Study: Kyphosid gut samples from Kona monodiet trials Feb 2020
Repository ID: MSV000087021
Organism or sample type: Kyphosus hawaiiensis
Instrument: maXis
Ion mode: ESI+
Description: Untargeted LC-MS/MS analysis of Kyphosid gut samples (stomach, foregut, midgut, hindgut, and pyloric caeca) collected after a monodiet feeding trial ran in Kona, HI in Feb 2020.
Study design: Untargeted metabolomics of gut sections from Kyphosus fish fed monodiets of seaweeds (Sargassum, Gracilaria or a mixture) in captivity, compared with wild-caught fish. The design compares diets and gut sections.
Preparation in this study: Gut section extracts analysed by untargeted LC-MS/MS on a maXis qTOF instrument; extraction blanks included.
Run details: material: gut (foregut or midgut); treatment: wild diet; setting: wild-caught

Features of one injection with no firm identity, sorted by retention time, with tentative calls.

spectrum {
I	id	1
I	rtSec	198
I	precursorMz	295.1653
164.093[100] C6H14NO4+ (C9H9N lost)
86.098[28]
136.075[12]
136.066[10]
165.096[8]
120.081[6] C8H10N+ (C7H13NO4 lost)
165.055[5] C9H9O3+ (C6H14N2O lost)
110.072[4]
185.097[4]
179.028[3]
167.027[3]
123.045[3]
244.212[3]
126.024[3]
182.081[2]
186.105[2]
119.050[2]
127.032[2]
}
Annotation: Ion formula probably C15H23N2O4+. A better scan would help confirm this. (p = 0.76)

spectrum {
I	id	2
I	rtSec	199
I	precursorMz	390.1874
102.056[100] C4H8NO2+
167.082[89] C8H11N2O2+
84.046[84]
231.098[83] C9H15N2O5+ (C7H13NO3 lost)
132.103[62] C6H14NO2+
86.098[61]
195.078[61] C9H11N2O3+ (C7H17NO5 lost)
243.134[60] C11H19N2O4+ (C5H9NO4 lost)
213.085[53]
197.130[44] C10H17N2O2+ (C6H11NO6 lost)
130.087[36] C6H12NO2+
129.066[35] C5H9N2O2+
241.082[35] C10H13N2O5+ (C6H15NO3 lost)
170.061[30] C11H8NO+
168.065[29] C8H10NO3+
159.090[26]
169.132[21]
143.117[19] C7H15N2O+
186.076[18] C8H12NO4+
130.066[18] C9H8N+
173.091[17]
173.129[17] C8H17N2O2+
110.072[16] C5H8N3+
130.050[15] C5H8NO3+
189.122[13]
217.137[13]
259.092[11] C10H15N2O6+ (C6H13NO2 lost)
157.098[11] C7H13N2O2+
197.092[11] C9H13N2O3+ (C7H15NO5 lost)
129.102[11] C6H13N2O+
187.144[11] C9H19N2O2+
187.108[11] C8H15N2O3+
150.058[10]
141.068[10]
244.135[10]
175.108[10] C7H15N2O3+
}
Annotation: [M+H]+ of C16H27N3O8; a weak lead is Glu-Glu-Ile, CCC(C)C(NC(=O)C(CCC(=O)O)NC(=O)C(N)CCC(=O)O)C(=O)O or something close to it. (p = 0.51).
Structure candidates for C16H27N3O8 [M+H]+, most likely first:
  Glu-Glu-Leu, CC(C)CC(NC(=O)C(CCC(=O)O)NC(=O)C(N)CCC(=O)O)C(=O)O (0.30)
  Glu-Glu-Ile, CCC(C)C(NC(=O)C(CCC(=O)O)NC(=O)C(N)CCC(=O)O)C(=O)O (0.08)
  not listed (0.62)

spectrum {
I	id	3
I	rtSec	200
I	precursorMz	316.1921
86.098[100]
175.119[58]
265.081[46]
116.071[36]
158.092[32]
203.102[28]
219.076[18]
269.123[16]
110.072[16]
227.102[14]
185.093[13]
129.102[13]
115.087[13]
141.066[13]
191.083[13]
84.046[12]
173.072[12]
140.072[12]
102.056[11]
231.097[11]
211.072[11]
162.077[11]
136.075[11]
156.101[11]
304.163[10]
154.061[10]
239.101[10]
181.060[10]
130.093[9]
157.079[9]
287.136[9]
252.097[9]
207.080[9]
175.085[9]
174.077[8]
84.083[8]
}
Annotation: Fragments with one fitting formula: 116.071 C5H10NO2+, 115.087 C5H11N2O+. No formula scored well. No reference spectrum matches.

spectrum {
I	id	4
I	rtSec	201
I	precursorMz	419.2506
173.128[100] C8H17N2O2+
201.123[32] C9H17N2O3+
86.098[26] C5H12N+
174.133[13]
129.102[13] C6H13N2O+
219.134[12] C9H19N2O4+
128.108[12] C7H14NO+
187.144[10] C9H19N2O2+
101.072[9]
185.165[7] C10H21N2O+
110.070[7]
141.066[6] C6H9N2O2+
171.150[6] C9H19N2O+
159.078[5]
203.103[5] C8H15N2O4+
199.143[5]
136.077[5] C8H10NO+
84.083[5]
243.135[4] C11H19N2O4+ (C7H16N2O3 lost)
102.057[4]
195.084[4]
157.098[4]
199.180[4]
202.125[4]
220.138[4]
155.119[4]
173.094[3]
143.119[3]
145.063[3]
155.081[3]
181.062[3]
215.147[3]
132.102[3]
183.112[3]
189.089[3]
209.094[3]
}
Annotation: Ion C18H35N4O7+, likely [M+H]+ of C18H34N4O7; structure open. (p = 0.87)

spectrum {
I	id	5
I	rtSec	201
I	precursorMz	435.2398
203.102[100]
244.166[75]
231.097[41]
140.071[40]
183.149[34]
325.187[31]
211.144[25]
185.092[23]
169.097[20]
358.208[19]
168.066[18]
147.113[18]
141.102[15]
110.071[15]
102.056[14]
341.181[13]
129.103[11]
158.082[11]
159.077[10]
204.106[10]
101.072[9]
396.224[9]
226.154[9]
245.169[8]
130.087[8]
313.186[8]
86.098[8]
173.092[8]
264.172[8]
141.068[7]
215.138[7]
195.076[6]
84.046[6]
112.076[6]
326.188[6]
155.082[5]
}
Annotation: Reads as magnesium adduct ion (MgC15H38N3O8Na+). (p = 0.59)

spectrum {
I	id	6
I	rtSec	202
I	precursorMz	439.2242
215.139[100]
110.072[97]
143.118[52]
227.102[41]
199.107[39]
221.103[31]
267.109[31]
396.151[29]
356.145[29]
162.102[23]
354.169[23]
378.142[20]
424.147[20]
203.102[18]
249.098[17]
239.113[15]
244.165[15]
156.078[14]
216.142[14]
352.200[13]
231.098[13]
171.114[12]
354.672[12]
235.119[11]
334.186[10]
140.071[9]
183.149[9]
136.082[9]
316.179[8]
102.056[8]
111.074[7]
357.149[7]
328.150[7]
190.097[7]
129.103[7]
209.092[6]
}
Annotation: Fragments with one fitting formula: 143.118 C7H15N2O+, 140.071 C7H10NO2+, 129.103 C6H13N2O+, 110.072 C5H8N3+, 102.056 C4H8NO2+. No formula scored well. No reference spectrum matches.

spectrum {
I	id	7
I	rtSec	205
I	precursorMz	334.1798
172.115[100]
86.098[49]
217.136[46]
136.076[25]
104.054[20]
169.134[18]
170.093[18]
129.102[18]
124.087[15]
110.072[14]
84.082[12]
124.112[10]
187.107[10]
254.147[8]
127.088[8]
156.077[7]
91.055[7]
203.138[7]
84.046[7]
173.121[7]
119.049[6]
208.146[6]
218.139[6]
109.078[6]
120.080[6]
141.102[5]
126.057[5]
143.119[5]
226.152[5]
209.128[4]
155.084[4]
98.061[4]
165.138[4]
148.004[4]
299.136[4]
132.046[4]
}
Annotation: Fragments with one fitting formula: 169.134 C9H17N2O+, 156.077 C6H10N3O2+, 136.076 C8H10NO+, 129.102 C6H13N2O+, 124.112 C8H14N+, 110.072 C5H8N3+, 91.055 C7H7+. No formula scored well. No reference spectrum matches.

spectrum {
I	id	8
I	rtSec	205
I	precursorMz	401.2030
231.097[100]
143.118[55] C7H15N2O+
110.072[53] C5H8N3+
86.097[52] C5H12N+
187.107[44] C8H15N2O3+
129.104[16] C6H13N2O+
171.111[12]
183.112[12]
201.123[12]
157.136[11]
217.120[10]
253.095[9]
187.143[9]
136.078[8]
223.154[8] C10H23O5+ (C7H6N4O2 lost)
232.102[8]
230.078[8] C8H12N3O5+ (C9H17NO2 lost)
236.066[7]
251.147[7]
156.077[7] C6H10N3O2+
111.076[7]
101.073[7]
195.080[7] C14H11O+
137.079[6]
215.139[6] C10H19N2O3+ (C7H10N2O4 lost)
84.082[6]
173.126[6]
127.088[6] C6H11N2O+
186.122[6]
147.110[5]
173.093[5] C7H13N2O3+
175.114[5]
185.128[5]
116.074[5]
84.045[5] C4H6NO+
197.126[5]
}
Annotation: Ion formula probably C17H29N4O7+. (p = 0.55).
Structure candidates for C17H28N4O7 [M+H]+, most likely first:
  Ala-Val-Asp-Pro, CC(N)C(=O)NC(C(=O)NC(CC(=O)O)C(=O)N1CCCC1C(=O)O)C(C)C (0.15)
  not listed (0.85)

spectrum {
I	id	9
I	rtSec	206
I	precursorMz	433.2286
203.102[100] C8H15N2O4+
217.117[67]
244.166[56] C11H22N3O3+ (C7H11NO5 lost)
86.098[51]
187.144[47] C9H19N2O2+
201.124[45] C9H17N2O3+
183.149[42]
231.097[41] C9H15N2O5+
140.071[38] C7H10NO2+
173.128[33] C8H17N2O2+
325.186[29] C14H29O8+ (C4H4N4 lost)
129.103[28] C6H13N2O+
169.098[24] C8H13N2O2+
211.145[23] C11H19N2O2+
145.098[21] C6H13N2O2+
229.154[21]
101.071[21] C4H9N2O+
168.066[21] C8H10NO3+
185.094[20]
159.114[19] C7H15N2O2+
173.092[19] C7H13N2O3+
187.073[18]
147.114[17] C6H15N2O2+
197.128[17] C10H17N2O2+
243.132[17]
159.085[17]
102.056[16] C4H8NO2+
358.206[15]
84.046[15]
158.082[15] C7H12NO3+
110.071[15] C5H8N3+
199.180[14]
245.168[14]
341.182[13] C15H25N4O5+ (C3H8O3 lost)
185.167[12]
130.086[12] C6H12NO2+
}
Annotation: Ion formula probably C18H33N4O8+. (p = 0.57)

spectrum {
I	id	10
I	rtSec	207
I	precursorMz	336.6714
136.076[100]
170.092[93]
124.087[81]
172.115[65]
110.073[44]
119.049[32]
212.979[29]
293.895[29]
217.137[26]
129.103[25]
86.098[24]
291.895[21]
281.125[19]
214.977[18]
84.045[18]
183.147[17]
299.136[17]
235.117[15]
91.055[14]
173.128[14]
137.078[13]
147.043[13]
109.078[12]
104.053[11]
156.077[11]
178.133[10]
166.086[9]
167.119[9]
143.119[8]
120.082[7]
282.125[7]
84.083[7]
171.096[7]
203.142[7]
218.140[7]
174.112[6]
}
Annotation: Fragments with one fitting formula: 136.076 C8H10NO+, 129.103 C6H13N2O+, 124.087 C6H10N3+, 120.082 C8H10N+, 91.055 C7H7+. No formula scored well. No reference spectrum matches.

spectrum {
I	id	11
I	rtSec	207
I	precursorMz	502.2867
199.180[100] C11H23N2O+
258.108[76]
241.081[65] C8H11N5O4+•
147.076[63] C5H11N2O3+
187.108[59] C8H15N2O3+
86.098[57] C5H12N+
130.050[50] C5H8NO3+
227.176[48] C12H23N2O2+
217.083[35] C8H13N2O5+
215.138[33]
243.133[32] C9H17N5O3+•
240.097[23]
102.055[21] C4H8NO2+
129.103[20] C6H13N2O+
181.061[19] C8H9N2O3+
279.132[19]
223.071[17] C10H11N2O4+
84.045[17] C4H6NO+
245.077[17] C9H13N2O6+
213.085[17]
197.127[17] C8H15N5O+•
216.096[15]
110.072[14] C5H8N3+
276.120[13] C10H18N3O6+
229.116[13]
129.064[13]
200.187[12] C9H22N5+
181.097[12] C9H13N2O2+
199.107[11] C7H13N5O2+•
169.099[11]
209.092[11] C10H13N2O3+
199.072[11] C8H11N2O4+
136.076[10] C8H10NO+
172.072[10] C6H10N3O3+
132.103[10] C6H14NO2+
212.103[9] C9H14N3O3+
}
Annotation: Ion formula probably C22H40N5O8+. (p = 0.67)

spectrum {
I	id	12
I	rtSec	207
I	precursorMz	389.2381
143.118[100] C7H15N2O+
244.213[69]
129.102[53] C6H13N2O+
86.098[49] C5H12N+
173.128[44] C8H17N2O2+
234.079[26]
114.104[21] C5H12N3+
229.156[21] C11H21N2O3+ (C6H12N2O3 lost)
171.113[20] C8H15N2O2+
219.133[16]
201.123[15]
187.107[12] C8H15N2O3+
157.097[12] C7H13N2O2+
233.112[12]
120.068[11] C7H8N2+•
216.069[11]
120.078[11]
198.113[10] C10H16NO3+ (C7H17N3O3 lost)
130.053[10]
148.009[10]
166.017[10]
84.046[9]
187.145[9] C9H19N2O2+
159.091[9] C10H11N2+
159.111[9]
110.071[9] C5H8N3+
183.150[8] C10H19N2O+
156.115[7]
118.087[7] C5H12NO2+
132.102[7] C6H14NO2+
173.090[7]
132.081[6] C9H10N+
174.132[6]
152.070[6] C8H10NO2+
230.159[6]
300.203[5]
}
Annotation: Ion C17H33N4O6+, likely [M+H]+ of C17H32N4O6; structure open. A better scan would help confirm this. (p = 0.86)

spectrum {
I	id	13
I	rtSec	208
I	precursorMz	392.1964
244.212[100]
392.197[54] C15H30N5O5S+ precursor
234.080[52] C9H16NO4S+ (C6H14N4O lost)
114.103[37] C5H12N3+
86.098[34]
216.068[28]
166.016[18]
148.008[16]
245.215[15]
156.114[14] C7H14N3O+
300.203[14] C13H26N5O3+ (C2H4O2S lost)
132.102[12] C6H14NO2+
120.080[12]
84.045[11] C4H6NO+
227.186[11] C11H23N4O+ (C4H7NO4S lost)
159.091[10]
129.102[10] C6H13N2O+
130.051[10] C5H8NO3+
136.076[10] C8H10NO+
110.071[8] C5H8N3+
244.117[8]
173.129[6] C8H17N2O2+
131.131[6]
188.074[6] C8H14NO2S+
261.143[6]
198.112[5]
241.157[5]
132.081[5] C9H10N+
102.056[4] C4H8NO2+
217.071[4]
170.062[4]
97.078[4]
245.123[4]
142.050[4]
235.080[4]
131.051[4]
}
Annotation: Ion formula probably C15H30N5O5S+. (p = 0.86)

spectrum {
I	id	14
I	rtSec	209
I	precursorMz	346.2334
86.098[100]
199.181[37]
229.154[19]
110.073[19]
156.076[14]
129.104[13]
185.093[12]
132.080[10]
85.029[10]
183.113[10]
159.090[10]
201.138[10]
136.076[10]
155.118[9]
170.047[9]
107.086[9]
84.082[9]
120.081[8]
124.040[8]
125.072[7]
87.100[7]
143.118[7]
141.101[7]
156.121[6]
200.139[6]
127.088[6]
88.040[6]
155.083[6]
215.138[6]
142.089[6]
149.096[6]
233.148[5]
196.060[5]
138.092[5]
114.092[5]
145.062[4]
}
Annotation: Ion formula C16H32N3O5+; adduct and structure open. A better scan would help confirm this.

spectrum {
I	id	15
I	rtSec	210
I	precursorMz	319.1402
188.070[100] C11H10NO2+ (C4H9N3O2 lost)
146.061[60] C9H8NO+ (C6H11N3O3 lost)
130.066[48] C9H8N+ (C6H11N3O4 lost)
110.071[33] C5H8N3+
86.098[28]
159.091[27]
170.059[25] C9H6N4+•
120.081[22] C8H10N+ (C7H9N3O4 lost)
243.074[22]
156.077[18] C6H10N3O2+ (C9H9NO2 lost)
169.076[17] C11H9N2+ (C4H10N2O4 lost)
129.102[16] C6H13N2O+ (C9H6N2O3 lost)
215.083[14]
239.082[14] C14H11N2O2+ (CH8N2O2 lost)
173.128[13]
189.072[12]
200.954[11]
118.065[10] C8H8N+
144.081[10] C10H10N+ (C5H9N3O4 lost)
285.086[10]
213.098[9] C8H13N4O3+ (C7H6O lost)
199.087[8] C12H11N2O+ (C3H8N2O3 lost)
171.092[8] C11H11N2+ (C4H8N2O4 lost)
225.064[8]
87.101[7]
226.124[7]
84.082[7]
136.077[7] C8H10NO+ (C7H9N3O3 lost)
182.064[6]
158.085[6]
116.071[6] C5H10NO2+
132.082[6]
211.086[6]
256.105[6]
142.064[6]
131.066[5]
}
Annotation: [M+H]+ of C15H18N4O4; a weak lead is Asn-Trp, NC(=O)CC(N)C(=O)NC(Cc1c[nH]c2ccccc12)C(=O)O or something close to it. Class: Carboxylic acids and derivatives. A better scan would help confirm this. (p = 0.68).
Structure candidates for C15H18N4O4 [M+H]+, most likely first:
  Asn-Trp, NC(=O)CC(N)C(=O)NC(Cc1c[nH]c2ccccc12)C(=O)O (0.68)
  not listed (0.32)
